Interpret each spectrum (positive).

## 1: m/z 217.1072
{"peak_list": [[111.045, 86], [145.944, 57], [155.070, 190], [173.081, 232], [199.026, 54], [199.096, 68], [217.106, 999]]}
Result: Ion formula probably C10H17O5+. This spectrum alone may not be enough to confirm it. RT 29.8 min. CE 21.
Fragment ions: 217.106 C10H17O5+ precursor; 199.096 C10H15O4+; 173.081 C8H13O4+; 155.070 C8H11O3+; 111.045 C6H7O2+
Chance of each structure: bis(2-hydroxyethyl) hexanedioate, O=C(CCCCC(=O)OCCO)OCCO as [M+H-H2O]+ (0.10); Lactone G (AA-DEG), O=C1CCCCC(=O)OCCOCCO1 as [M+H]+ (0.10); 6-[2-(2-hydroxyethoxy)ethoxy]-6-oxohexanoic acid, O=C(O)CCCCC(=O)OCCOCCO as [M+H-H2O]+ (0.07); not listed (0.73)

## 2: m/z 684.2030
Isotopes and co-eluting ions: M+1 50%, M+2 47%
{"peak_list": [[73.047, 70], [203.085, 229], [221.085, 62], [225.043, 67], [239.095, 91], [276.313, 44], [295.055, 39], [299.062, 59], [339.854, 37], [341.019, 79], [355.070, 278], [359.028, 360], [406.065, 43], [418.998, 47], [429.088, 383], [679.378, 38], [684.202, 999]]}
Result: Reads as siloxane background ion. RT 29.9 min. CE 21.

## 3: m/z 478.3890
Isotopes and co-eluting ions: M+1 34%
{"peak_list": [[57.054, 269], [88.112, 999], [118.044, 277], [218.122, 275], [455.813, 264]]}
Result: Ion formula probably C29H52NO4+. RT 29.9 min. CE 21.

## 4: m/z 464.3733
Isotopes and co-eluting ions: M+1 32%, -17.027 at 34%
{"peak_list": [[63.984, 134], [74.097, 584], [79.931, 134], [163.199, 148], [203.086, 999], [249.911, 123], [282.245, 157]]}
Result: Ion formula probably C28H50NO4+. RT 29.9 min. CE 21.

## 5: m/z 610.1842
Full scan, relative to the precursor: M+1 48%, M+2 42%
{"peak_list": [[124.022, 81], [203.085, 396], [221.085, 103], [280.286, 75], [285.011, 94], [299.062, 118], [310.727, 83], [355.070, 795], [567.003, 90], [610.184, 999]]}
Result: Reads as siloxane background ion. RT 29.9 min. CE 21.

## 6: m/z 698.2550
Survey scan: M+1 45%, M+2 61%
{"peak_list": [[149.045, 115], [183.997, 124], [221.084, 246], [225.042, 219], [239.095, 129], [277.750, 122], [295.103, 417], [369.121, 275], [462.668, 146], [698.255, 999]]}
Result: Reads as siloxane background ion. This scan alone may not settle the call. RT 29.9 min. CE 21.

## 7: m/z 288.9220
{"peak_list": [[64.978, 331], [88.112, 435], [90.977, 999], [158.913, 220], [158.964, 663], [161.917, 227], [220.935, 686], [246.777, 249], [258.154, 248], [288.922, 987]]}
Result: Reads as inorganic or metal-containing ion. RT 29.9 min. CE 21.

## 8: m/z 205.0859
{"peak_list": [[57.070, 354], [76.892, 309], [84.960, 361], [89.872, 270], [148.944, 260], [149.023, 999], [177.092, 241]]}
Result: Ion formula C12H13O3+; adduct and structure open. RT 29.9 min. CE 21.

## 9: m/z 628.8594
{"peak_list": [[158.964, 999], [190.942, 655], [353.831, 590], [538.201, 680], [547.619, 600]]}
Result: Reads as inorganic or metal-containing ion. RT 29.9 min. CE 21.

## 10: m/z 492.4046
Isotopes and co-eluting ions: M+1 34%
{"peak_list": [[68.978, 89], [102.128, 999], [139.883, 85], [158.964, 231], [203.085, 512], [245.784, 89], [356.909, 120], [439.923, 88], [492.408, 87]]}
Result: Ion formula probably C30H54NO4+. This scan alone may not settle the call. RT 29.9 min. CE 21.
Fragment ions: 492.408 C30H54NO4+ precursor; 102.128 C6H16N+

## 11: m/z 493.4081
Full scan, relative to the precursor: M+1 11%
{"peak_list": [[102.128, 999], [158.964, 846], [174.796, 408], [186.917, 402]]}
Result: Ion formula probably C30H54NO4+. The selected precursor is its M+1 isotope peak. RT 29.9 min. CE 21.

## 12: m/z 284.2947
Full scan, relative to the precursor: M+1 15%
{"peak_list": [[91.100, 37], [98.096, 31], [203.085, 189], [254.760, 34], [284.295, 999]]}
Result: Ion formula probably C18H38NO+. RT 29.9 min. CE 21.

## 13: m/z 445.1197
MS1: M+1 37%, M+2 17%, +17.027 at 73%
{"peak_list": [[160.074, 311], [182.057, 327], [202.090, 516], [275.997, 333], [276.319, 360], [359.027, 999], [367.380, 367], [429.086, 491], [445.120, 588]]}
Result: Reads as siloxane background ion. This scan alone may not settle the call. RT 29.9 min. CE 21.

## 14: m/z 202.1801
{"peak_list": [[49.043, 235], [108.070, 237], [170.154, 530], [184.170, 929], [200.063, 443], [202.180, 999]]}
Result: Likely formula C11H23NO2 ([M+H]+, ion C11H24NO2+). RT 29.9 min. CE 21.
Fragment ions: 202.180 C11H24NO2+ precursor; 184.170 C11H22NO+; 170.154 C10H20NO+
Chance of each structure for C11H23NO2 [M+H]+: 11-aminoundecanoicacid, NCCCCCCCCCCC(=O)O (0.30); not listed (0.70)

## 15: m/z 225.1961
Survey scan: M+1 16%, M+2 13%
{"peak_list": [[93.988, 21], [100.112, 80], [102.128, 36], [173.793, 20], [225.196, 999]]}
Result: Likely formula C13H24N2O ([M+H]+, ion C13H25N2O+). RT 29.9 min. CE 21.
Fragment ions: 225.196 C13H25N2O+ precursor; 102.128 C6H16N+; 100.112 C6H14N+
Chance of each structure for C13H24N2O [M+H]+: Dicyclohexylurea, O=C(NC1CCCCC1)NC1CCCCC1 (0.36); not listed (0.64)

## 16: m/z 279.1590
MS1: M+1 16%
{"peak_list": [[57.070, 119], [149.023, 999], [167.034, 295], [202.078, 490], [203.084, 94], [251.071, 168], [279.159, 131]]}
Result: [M+H]+ of C16H22O4; best candidate, uncertain: MEHP, CCCCC(CC)COC(=O)c1ccccc1C(=O)O. Likely class: Benzene and substituted derivatives. RT 29.9 min. CE 21.
Fragment ions: 279.159 C16H23O4+ precursor; 167.034 C8H7O4+; 149.023 C8H5O3+; 57.070 C4H9+
Chance of each structure for C16H22O4 [M+H]+: MEHP, CCCCC(CC)COC(=O)c1ccccc1C(=O)O (0.63); Octyl hydrogen phthalate, CCCCCCCCOC(=O)c1ccccc1C(=O)O (0.04); not listed (0.33)

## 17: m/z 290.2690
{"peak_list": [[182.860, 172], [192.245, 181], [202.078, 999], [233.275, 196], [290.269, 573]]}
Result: Ion formula probably C16H36NO3+. Much of the strong signal is not assigned to this ion. RT 30.0 min. CE 21.

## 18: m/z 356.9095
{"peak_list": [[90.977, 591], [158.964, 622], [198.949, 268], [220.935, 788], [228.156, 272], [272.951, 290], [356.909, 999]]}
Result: Reads as inorganic or metal-containing ion. RT 30.0 min. CE 21.

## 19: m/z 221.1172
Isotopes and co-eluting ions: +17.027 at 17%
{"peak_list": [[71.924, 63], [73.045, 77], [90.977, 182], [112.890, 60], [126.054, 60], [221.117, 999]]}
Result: Ion formula probably C13H17O3+. This scan alone may not settle the call. RT 30.0 min. CE 21.

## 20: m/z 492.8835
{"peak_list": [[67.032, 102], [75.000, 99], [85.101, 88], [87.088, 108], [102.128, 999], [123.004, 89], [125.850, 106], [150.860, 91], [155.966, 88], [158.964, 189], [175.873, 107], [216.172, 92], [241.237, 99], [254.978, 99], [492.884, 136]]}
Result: Unassigned. The spectrum may be mixed. RT 30.0 min. CE 21.

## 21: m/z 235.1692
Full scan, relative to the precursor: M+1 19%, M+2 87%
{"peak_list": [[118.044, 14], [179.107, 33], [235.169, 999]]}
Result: Ion formula C15H23O2+; adduct and structure open. This scan alone may not settle the call. RT 30.0 min. CE 21.
Fragment ions: 235.169 C15H23O2+ precursor; 179.107 C11H15O2+

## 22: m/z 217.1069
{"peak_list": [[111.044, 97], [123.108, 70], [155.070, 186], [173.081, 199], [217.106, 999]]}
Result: Ion formula probably C10H17O5+. RT 30.0 min. CE 21.
Fragment ions: 217.106 C10H17O5+ precursor; 173.081 C8H13O4+; 155.070 C8H11O3+; 111.044 C6H7O2+
Chance of each structure for C10H16O5 [M+H]+: Lactone G (AA-DEG), O=C1CCCCC(=O)OCCOCCO1 (0.14); not listed (0.86)

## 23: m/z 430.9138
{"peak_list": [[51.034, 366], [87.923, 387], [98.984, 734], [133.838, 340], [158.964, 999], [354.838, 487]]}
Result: Reads as inorganic or metal-containing ion. The spectrum may be mixed. RT 30.0 min. CE 21.

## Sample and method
Sample origin: Homo sapiens; human cytomegalovirus
Acquired on: Thermo Orbitrap Exploris 240
Preparation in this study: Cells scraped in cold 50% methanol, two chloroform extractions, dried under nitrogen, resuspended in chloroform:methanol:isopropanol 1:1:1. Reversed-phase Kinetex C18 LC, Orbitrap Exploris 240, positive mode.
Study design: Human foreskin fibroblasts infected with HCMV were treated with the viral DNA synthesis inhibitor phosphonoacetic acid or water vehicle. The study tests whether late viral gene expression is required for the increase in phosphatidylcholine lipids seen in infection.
Sample metadata: time: 72 hours post infection; strain: primary human foreskin fibroblasts (HFF); material: cultured primary fibroblast cells; dose: 100 ug/mL; treatment: HCMV infection with phosphonoacetic acid; method: positive mode, reversed phase C18
Dataset: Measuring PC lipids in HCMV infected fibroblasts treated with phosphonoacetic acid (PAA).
